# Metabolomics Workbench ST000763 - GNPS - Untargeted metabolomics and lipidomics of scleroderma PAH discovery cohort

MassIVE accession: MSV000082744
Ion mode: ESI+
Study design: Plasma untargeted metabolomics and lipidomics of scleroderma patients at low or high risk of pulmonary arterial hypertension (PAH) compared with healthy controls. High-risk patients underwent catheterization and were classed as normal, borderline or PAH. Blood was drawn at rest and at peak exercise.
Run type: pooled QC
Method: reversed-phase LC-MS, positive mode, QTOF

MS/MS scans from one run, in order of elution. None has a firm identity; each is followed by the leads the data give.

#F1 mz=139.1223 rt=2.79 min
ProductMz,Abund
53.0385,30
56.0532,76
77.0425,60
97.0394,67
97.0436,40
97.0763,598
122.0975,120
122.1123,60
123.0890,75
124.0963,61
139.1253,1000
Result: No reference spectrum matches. Tentative formulas, best first: C8H15N2+, score 0.51. If right, neutral C8H14N2, [M+H]+. Under C8H15N2+: fragment formulas: 122.0975 C8H12N+, 97.0763 C5H9N2+, 53.0385 C4H5+. Neutral losses: C3H6 to 97.0763.

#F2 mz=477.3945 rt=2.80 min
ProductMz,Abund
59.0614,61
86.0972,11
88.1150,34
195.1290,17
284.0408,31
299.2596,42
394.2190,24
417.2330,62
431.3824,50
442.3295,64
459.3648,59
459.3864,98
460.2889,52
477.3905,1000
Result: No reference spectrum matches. No formula scored well. Neutral losses: H2O to 459.3864. Fragments with one fitting formula: 86.0972 C5H12N+.

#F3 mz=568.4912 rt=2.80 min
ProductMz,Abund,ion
297.2405,61,
363.3218,56,
389.3386,66,
415.3583,57,
417.3828,94,
469.4011,104,
487.4186,64,
497.4312,137,
505.4262,126,C32H57O4+ (C2H9NO lost)
515.4432,308,
523.4291,86,
533.4562,1000,C34H61O4+ (H2O + NH3 lost)
551.4671,452,C34H63O5+ (NH3 lost)
568.4930,773,C34H66NO5+ (precursor)
Result: Likely formula C34H62O5 ([M+NH4]+, ion C34H66NO5+). A better scan would help confirm this. Estimated probability 0.71.

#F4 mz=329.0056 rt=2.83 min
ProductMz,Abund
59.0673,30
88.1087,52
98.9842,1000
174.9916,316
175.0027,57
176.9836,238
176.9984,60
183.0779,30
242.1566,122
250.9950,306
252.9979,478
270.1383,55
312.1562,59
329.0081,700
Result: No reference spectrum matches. Tentative formulas, best first: C9H12N2NaO6P2+, score 0.14.

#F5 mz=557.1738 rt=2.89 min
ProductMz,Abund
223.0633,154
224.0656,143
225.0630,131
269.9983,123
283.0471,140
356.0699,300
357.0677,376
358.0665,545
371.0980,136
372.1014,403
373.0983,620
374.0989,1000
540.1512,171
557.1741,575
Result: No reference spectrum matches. Tentative formulas, best first: C31H29N2O6S+, score 0.16; C23H33N4O8S2+, score 0.13.

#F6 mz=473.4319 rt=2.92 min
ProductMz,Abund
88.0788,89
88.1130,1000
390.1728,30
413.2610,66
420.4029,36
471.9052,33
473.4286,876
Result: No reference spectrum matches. Tentative formulas, best first: C27H57N2O4+, score 0.24. Fragments with one fitting formula: 88.1130 C5H14N+.

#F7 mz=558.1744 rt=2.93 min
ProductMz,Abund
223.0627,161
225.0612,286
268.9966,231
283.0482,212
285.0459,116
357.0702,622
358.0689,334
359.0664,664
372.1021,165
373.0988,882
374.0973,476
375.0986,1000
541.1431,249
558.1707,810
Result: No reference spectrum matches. Tentative formulas, best first: C23H32N3O11S+, score 0.15.

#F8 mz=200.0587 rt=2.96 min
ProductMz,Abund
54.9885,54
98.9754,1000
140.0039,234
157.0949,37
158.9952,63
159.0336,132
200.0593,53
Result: Likely calcium adduct ion: CaC7H14NO3+. Estimated probability 0.58.

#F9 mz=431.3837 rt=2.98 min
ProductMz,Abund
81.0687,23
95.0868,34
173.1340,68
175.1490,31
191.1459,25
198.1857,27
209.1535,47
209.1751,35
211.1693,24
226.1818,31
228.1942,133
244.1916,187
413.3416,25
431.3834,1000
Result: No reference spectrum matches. No formula scored well.

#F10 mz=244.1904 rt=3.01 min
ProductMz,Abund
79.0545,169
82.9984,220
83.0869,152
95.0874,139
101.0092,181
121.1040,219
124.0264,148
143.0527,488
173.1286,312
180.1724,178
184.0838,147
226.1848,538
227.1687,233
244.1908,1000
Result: The ion is C13H26NO3+. Much of the strong signal is not assigned to this ion.

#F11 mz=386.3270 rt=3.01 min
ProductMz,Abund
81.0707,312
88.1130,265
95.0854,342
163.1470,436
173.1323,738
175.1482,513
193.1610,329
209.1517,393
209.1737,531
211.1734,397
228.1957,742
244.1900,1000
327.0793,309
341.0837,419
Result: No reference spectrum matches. Tentative formulas, best first: C22H44NO4+, score 0.63. Under C22H44NO4+: fragment formulas: 244.1900 C13H26NO3+, 228.1957 C13H26NO2+, 175.1482 C13H19+, 173.1323 C13H17+, 95.0854 C7H11+, 88.1130 C5H14N+, 81.0707 C6H9+.

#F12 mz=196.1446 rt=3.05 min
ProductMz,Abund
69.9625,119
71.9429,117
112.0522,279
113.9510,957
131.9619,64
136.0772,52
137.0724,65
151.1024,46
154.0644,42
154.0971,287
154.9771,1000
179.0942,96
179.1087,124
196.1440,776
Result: Ion formula probably C10H18N3O+. Another ion of the same compound would help confirm this. Much of the strong signal is not assigned to this ion.

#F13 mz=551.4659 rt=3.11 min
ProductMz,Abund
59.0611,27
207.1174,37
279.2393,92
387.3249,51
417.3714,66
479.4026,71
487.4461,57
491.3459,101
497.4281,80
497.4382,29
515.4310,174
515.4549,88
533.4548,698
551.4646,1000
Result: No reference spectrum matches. Tentative formulas, best first: C34H63O5+, score 0.81. If right, neutral C34H62O5, [M+H]+. Under C34H63O5+: fragments: 533.4548 C34H61O4+, 497.4382 C34H57O2+, 417.3714 C28H49O2+, 207.1174 C16H15+. Neutral losses: H2O to 533.4548.

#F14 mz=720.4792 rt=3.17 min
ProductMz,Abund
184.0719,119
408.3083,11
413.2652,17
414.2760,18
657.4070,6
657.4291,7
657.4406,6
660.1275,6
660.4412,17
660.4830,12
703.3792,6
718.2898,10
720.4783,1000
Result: Ion formula probably C37H71NO10P+.

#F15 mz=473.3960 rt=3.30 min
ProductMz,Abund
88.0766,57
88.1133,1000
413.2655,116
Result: Ion formula probably C29H54NaO3+. Another ion of the same compound would help confirm this. Much of the strong signal is not assigned to this ion.

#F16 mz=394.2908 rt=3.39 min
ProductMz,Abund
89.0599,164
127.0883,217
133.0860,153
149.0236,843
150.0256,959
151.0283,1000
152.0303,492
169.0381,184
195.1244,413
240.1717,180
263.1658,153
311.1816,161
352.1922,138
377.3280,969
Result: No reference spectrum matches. No formula scored well. Fragments with one fitting formula: 89.0599 C4H9O2+.

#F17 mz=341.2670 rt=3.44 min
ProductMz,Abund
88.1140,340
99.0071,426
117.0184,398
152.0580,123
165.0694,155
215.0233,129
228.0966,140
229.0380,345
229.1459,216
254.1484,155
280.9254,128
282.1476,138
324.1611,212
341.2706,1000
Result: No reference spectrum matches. No formula scored well. Fragments with one fitting formula: 99.0071 C4H3O3+.

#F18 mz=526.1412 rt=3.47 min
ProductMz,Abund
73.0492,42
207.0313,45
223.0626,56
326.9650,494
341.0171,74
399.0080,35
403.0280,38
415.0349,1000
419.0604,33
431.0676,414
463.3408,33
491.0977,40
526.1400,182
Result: Reads as siloxane background ion. Estimated probability 0.95.

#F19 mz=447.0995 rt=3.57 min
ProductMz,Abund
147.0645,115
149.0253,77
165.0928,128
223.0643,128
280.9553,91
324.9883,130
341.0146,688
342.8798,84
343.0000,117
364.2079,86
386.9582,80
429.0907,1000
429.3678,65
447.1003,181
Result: Reads as siloxane background ion. Estimated probability 0.95.

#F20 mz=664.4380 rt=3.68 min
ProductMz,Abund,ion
161.1328,206,C12H17+
201.1284,32,C14H17O+
265.2519,54,C18H33O+
283.1316,42,
301.1429,73,C18H21O4+
329.1377,57,C19H21O5+
347.1501,111,C19H23O6+
405.2622,33,C24H37O5+
423.2762,33,C24H39O6+
601.4211,38,
611.3961,28,C37H55O7+ (2 H2O + NH3 lost)
629.4044,612,C37H57O8+ (H2O + NH3 lost)
647.4160,37,C37H59O9+ (NH3 lost)
664.4435,1000,C37H62NO9+ (precursor)
Result: Ion formula probably C37H62NO9+. Estimated probability 0.64.

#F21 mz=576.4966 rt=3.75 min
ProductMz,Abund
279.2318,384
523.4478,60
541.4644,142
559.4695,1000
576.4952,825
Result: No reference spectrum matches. Tentative formulas, best first: C34H67NNaO4+, score 0.09. Neutral losses: NH3 to 559.4695.

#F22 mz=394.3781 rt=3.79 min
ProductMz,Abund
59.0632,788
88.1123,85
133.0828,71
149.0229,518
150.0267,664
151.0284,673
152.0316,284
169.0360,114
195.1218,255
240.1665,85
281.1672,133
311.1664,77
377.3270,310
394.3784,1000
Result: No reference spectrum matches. No formula scored well. Fragments with one fitting formula: 88.1123 C5H14N+.

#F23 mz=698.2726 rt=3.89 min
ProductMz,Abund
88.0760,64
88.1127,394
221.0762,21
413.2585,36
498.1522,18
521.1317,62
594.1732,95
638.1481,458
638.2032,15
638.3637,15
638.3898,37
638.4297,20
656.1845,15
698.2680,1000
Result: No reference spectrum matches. No formula scored well. Fragments with one fitting formula: 88.1127 C5H14N+, 88.0760 C4H10NO+.

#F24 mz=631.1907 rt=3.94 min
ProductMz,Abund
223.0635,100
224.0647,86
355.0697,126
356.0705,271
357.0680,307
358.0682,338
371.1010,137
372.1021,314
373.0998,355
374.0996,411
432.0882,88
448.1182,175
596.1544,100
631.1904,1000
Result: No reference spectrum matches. No formula scored well. Neutral losses: H2O + NH3 to 596.1544.

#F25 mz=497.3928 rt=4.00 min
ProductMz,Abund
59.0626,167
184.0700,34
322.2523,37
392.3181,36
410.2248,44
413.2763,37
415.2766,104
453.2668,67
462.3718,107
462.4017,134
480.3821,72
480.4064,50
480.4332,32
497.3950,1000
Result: Ion formula probably C28H53N2O5+. Another ion of the same compound would help confirm this.

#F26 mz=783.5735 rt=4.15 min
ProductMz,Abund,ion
184.0713,31,
393.2980,1000,C22H42NaO4+
413.2663,416,C24H38NaO4+
783.5716,691,C46H80NaO8+ (precursor)
Result: Likely formula C46H80O8 ([M+Na]+, ion C46H80NaO8+). Estimated probability 0.83.

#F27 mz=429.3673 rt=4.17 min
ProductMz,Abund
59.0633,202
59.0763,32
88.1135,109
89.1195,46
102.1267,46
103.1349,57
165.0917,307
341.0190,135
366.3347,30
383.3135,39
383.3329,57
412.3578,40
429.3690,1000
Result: Ion formula probably C24H49N2O4+. Another ion of the same compound would help confirm this.

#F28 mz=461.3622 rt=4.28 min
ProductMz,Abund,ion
155.0716,71,
205.1255,34,
373.3130,39,
383.3357,42,
401.3397,40,
419.3526,1000,C27H47O3+ (C2H2O lost)
425.3622,42,
443.3539,144,C29H47O3+ (H2O lost)
461.3642,721,C29H49O4+ (precursor)
Result: Likely formula C29H48O4 ([M+H]+, ion C29H49O4+). A better scan would help confirm this. Estimated probability 0.79.
Possible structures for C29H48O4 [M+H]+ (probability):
Cc1c(O)c(C)c(C(=O)O)c2c1CCC(C)(CCCC(C)CCCC(C)CCCC(C)C)O2, p=5%
Cc1c(C)c2c(c(C(=O)O)c1O)CCC(C)(CCCC(C)CCCC(C)CCCC(C)C)O2, p=5%
something else, p=90%

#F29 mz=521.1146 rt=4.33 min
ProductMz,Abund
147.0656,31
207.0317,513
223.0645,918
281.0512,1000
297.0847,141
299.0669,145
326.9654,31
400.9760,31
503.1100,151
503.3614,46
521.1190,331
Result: Reads as siloxane background ion. Estimated probability 0.95.
